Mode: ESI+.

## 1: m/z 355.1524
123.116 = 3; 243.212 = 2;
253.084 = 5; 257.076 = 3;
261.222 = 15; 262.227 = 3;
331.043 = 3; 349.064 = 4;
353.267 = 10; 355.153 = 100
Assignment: Ion formula C19H24NaO5+; adduct and structure open. This ion alone may not settle the call. Elutes at 7.0 min.

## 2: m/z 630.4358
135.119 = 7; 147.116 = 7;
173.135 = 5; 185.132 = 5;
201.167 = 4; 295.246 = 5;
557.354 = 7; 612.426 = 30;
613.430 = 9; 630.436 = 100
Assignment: Best ion formula, uncertain: C35H61NNaO7+. Elutes at 7.4 min.

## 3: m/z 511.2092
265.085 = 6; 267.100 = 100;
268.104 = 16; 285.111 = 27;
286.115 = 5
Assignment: Best ion formula, uncertain: C30H32NaO6+. Confidence 0.67. Elutes at 6.6 min.
Peak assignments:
267.100 C15H16NaO3+
285.111 C15H18NaO4+

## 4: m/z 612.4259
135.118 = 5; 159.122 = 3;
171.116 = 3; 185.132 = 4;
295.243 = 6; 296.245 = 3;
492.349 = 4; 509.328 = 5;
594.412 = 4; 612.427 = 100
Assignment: Best ion formula, uncertain: C37H58NO6+. Confidence 0.59. Elutes at 7.3 min.
Peak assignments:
185.132 C14H17+
295.243 C22H31+
492.349 C32H46NO3+ (loss of C5H12O3)
509.328 C32H45O5+ (loss of C5H13NO)
612.427 C37H58NO6+ precursor

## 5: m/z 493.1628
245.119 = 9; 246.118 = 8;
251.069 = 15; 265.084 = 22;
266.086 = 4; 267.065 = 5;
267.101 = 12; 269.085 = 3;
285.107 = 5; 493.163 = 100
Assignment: Best ion formula, uncertain: C29H26NaO6+. A better scan would help confirm this. Elutes at 6.7 min.

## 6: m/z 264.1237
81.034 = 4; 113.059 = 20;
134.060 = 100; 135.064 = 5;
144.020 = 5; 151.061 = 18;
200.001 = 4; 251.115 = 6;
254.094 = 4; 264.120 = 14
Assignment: C14H18NO4+; most likely C14H17NO4 as [M+H]+. No structure assigned. A better scan would help confirm this. Confidence 0.75. Elutes at 6.7 min.
Peak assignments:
81.034 C5H5O+ (loss of C9H13NO3)
134.060 C8H8NO+ (loss of C6H10O3)

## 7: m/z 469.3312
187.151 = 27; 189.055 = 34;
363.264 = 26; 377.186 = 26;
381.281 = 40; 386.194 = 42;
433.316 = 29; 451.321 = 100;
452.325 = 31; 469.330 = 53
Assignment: Ion formula C30H45O4+; adduct and structure open. A better scan would help confirm this. Elutes at 7.4 min.

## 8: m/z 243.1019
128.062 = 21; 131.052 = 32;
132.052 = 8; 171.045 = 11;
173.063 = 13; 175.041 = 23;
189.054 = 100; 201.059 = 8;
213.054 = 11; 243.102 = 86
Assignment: Best ion formula, uncertain: C15H15O3+. Elutes at 6.9 min.

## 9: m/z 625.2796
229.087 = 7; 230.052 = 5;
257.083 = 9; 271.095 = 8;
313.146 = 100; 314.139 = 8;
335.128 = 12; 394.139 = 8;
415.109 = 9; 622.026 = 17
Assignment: Best ion formula, uncertain: C38H41O8+. A better scan would help confirm this. Elutes at 6.8 min.

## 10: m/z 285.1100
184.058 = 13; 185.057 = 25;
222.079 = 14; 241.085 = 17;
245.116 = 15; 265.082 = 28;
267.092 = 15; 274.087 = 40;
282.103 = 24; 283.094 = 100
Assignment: Best ion formula, uncertain: C15H18NaO4+. A better scan would help confirm this. Elutes at 6.7 min.

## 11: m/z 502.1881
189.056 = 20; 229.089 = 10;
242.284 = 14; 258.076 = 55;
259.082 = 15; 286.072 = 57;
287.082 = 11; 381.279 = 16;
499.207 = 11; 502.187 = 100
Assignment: No confident match or formula. Elutes at 7.4 min.

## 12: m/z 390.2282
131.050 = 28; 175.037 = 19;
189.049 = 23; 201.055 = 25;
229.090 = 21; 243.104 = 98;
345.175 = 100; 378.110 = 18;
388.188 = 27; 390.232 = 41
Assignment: Best ion formula, uncertain: C22H32NO5+. A better scan would help confirm this. Much of the strong signal is not assigned to this ion. Elutes at 7.2 min.

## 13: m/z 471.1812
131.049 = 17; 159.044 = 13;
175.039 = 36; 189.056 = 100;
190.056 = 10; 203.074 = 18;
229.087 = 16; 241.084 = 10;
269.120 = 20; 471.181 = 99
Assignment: Ion formula C29H27O6+; adduct and structure open. A better scan would help confirm this. Elutes at 7.1 min.

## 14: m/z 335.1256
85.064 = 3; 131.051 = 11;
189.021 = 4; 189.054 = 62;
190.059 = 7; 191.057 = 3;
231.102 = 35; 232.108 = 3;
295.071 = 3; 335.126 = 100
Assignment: Best ion formula, uncertain: C19H20NaO4+. This ion alone may not settle the call. Elutes at 7.0 min.

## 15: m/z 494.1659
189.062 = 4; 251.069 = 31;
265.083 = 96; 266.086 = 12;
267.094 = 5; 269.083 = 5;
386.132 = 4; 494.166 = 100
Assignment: Best ion formula, uncertain: C29H26NaO6+. What was isolated is the M+1 isotope of that ion. Confidence 0.55. Elutes at 6.9 min.

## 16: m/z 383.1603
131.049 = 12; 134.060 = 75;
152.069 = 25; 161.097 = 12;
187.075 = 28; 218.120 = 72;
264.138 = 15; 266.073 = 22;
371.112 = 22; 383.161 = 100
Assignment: Best ion formula, uncertain: C21H23N2O5+. A better scan would help confirm this. Elutes at 7.2 min.

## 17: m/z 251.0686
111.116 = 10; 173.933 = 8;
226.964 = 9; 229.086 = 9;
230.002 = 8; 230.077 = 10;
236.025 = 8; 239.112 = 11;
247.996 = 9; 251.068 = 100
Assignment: Ion formula C14H12NaO3+; adduct and structure open. This ion alone may not settle the call. Elutes at 7.1 min.

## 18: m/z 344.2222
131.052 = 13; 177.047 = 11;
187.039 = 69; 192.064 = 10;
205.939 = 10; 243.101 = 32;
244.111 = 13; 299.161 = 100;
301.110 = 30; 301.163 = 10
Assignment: Best ion formula, uncertain: C21H30NO3+. A better scan would help confirm this. Elutes at 7.3 min.

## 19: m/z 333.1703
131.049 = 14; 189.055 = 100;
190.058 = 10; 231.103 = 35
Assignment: Best ion formula, uncertain: C19H25O5+. This ion alone may not settle the call. Confidence 0.90. Elutes at 7.0 min.
Peak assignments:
131.049 C9H7O+
189.055 C11H9O3+ (loss of C8H16O2)

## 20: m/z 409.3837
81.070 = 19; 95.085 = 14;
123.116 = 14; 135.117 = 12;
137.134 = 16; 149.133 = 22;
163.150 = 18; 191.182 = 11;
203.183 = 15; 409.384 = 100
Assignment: Ion formula C30H49+; adduct and structure open. A better scan would help confirm this. Elutes at 7.0 min.

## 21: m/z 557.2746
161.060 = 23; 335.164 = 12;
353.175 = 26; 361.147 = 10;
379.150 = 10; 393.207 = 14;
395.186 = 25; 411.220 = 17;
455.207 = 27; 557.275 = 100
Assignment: No confident match or formula. Elutes at 6.9 min.

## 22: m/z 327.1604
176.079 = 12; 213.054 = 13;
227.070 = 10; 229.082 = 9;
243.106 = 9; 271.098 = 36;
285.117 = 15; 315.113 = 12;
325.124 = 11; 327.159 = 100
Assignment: Best ion formula, uncertain: C20H23O4+. A better scan would help confirm this. Elutes at 7.2 min.

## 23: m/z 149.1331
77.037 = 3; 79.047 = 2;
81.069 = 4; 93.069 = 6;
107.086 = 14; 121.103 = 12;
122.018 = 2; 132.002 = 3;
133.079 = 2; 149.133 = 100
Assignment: Ion formula C11H17+; adduct and structure open. A better scan would help confirm this. Elutes at 7.0 min.

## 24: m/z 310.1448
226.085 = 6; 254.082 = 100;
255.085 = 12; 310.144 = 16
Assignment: Ion formula C19H20NO3+; adduct and structure open. A better scan would help confirm this. Confidence 0.95. Elutes at 6.7 min.
Peak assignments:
254.082 C15H12NO3+ (loss of C4H8)
310.144 C19H20NO3+ precursor

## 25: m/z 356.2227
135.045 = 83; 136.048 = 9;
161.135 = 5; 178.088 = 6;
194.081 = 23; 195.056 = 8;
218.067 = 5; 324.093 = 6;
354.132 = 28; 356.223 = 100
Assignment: Best ion formula, uncertain: C22H30NO3+. A better scan would help confirm this. Confidence 0.87. Elutes at 6.9 min.
Peak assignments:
135.045 C8H7O2+
194.081 C10H12NO3+ (loss of C12H18)
356.223 C22H30NO3+ precursor

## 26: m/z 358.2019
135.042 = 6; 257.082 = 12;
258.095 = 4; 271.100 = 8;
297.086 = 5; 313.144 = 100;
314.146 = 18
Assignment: Best ion formula, uncertain: C21H28NO4+. Confidence 0.84. Elutes at 6.8 min.
Peak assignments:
257.082 C15H13O4+ (loss of C6H15N)
313.144 C19H21O4+ (loss of C2H7N)

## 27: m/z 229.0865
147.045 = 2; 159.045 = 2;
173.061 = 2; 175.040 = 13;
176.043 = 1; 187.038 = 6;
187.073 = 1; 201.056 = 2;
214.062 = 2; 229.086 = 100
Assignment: C14H13O3+; most likely C14H12O3 as [M+H]+. No structure assigned. Likely class: Coumarins and derivatives. A better scan would help confirm this. Confidence 0.80. Elutes at 7.0 min.
Possible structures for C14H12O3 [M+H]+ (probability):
Seselin, CC1(C)C=Cc2c(ccc3ccc(=O)oc23)O1, p=0.08
angenomalin, C=C(C)C1Cc2c(ccc3ccc(=O)oc23)O1, p=0.07
not listed, p=0.85
Peak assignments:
147.045 C9H7O2+ (loss of C5H6O)
159.045 C10H7O2+ (loss of C4H6O)
173.061 C11H9O2+ (loss of C3H4O)
175.040 C10H7O3+ (loss of C4H6)
187.038 C11H7O3+ (loss of C3H6)
201.056 C12H9O3+ (loss of C2H4)
214.062 C13H10O3+•
229.086 C14H13O3+ precursor

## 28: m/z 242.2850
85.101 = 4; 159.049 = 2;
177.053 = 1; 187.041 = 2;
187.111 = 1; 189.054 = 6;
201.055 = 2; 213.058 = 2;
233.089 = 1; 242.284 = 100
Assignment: Best ion formula, uncertain: C16H36N+. Elutes at 7.4 min.

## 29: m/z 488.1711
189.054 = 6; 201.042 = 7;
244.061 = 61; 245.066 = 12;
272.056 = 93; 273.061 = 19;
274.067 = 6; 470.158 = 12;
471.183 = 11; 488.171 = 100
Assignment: Tentative formulas, best first: C20H30N3O9S+ 0.34. Elutes at 6.9 min.

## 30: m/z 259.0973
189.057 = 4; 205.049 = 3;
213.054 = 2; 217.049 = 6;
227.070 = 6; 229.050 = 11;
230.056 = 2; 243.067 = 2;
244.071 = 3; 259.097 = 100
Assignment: Ion formula C15H15O4+; adduct and structure open. A better scan would help confirm this. Elutes at 7.0 min.

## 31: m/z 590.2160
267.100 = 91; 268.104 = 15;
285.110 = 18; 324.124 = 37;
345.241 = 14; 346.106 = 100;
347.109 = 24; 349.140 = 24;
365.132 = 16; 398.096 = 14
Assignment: Best ion formula, uncertain: C34H33NNaO7+. Confidence 0.65. Elutes at 6.6 min.
Peak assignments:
267.100 C15H16NaO3+
285.110 C15H18NaO4+
324.124 C19H18NO4+
346.106 C19H17NNaO4+

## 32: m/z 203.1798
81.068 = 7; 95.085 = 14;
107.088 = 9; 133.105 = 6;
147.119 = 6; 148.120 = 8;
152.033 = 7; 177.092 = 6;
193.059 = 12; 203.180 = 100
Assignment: Best ion formula, uncertain: C15H23+. Elutes at 6.9 min.

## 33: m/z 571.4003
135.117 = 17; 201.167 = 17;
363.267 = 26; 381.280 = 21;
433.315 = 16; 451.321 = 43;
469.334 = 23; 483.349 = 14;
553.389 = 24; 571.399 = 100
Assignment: Ion formula C35H55O6+; adduct and structure open. Elutes at 7.2 min.

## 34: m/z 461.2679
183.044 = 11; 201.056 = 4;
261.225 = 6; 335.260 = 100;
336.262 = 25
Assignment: Ion formula C23H42O7P+; adduct and structure open. Elutes at 7.4 min.

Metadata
Sample origin: Citrus sinensis
Acquired on: maXis 4G
Preparation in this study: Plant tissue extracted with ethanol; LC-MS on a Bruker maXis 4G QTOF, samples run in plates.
Genotype: rootstock: Swingle
Strain: Hamlin
Material: Roots
Hlb disease rating: 3
Title: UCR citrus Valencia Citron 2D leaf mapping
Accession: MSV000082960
